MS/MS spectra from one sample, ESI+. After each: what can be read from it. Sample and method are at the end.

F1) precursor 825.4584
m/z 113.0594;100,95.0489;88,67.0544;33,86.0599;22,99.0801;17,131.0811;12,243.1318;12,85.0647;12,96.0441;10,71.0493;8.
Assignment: Small ions: 131.0811 C5H11N2O2+, 113.0594 C6H9O2+, 99.0801 C6H11O+, 96.0441 C5H6NO+, 95.0489 C6H7O+, 86.0599 C4H8NO+, 85.0647 C5H9O+, 71.0493 C4H7O+, 67.0544 C5H7+. No confident formula. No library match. Eluted at 3.8 min.

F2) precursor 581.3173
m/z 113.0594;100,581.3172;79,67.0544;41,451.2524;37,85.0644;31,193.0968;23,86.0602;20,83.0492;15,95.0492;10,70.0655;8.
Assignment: Small ions: 113.0594 C6H9O2+, 95.0492 C6H7O+, 86.0602 C4H8NO+, 85.0644 C5H9O+, 83.0492 C5H7O+, 70.0655 C4H8N+, 67.0544 C5H7+. No confident formula. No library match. Eluted at 3.8 min.

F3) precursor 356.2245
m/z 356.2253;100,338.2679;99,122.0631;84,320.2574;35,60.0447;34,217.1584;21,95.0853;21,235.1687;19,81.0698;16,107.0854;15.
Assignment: Small ions: 107.0854 C8H11+, 95.0853 C7H11+, 81.0698 C6H9+, 60.0447 C2H6NO+. No confident formula. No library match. Eluted at 3.9 min.

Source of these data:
The study covers: Phaeomoniella chlamydospora, Phaeoacremonium aleophilum, Eutypa lata
Mass spectrometer: Q Exactive
Study design: Non-targeted metabolomics of extracts from cultures of grapevine trunk disease fungi, aimed at detecting siderophores. Runs include culture extracts, blanks and pooled QC samples.
Material: fungal culture extract
Data set: Fungal Siderophores
Accession: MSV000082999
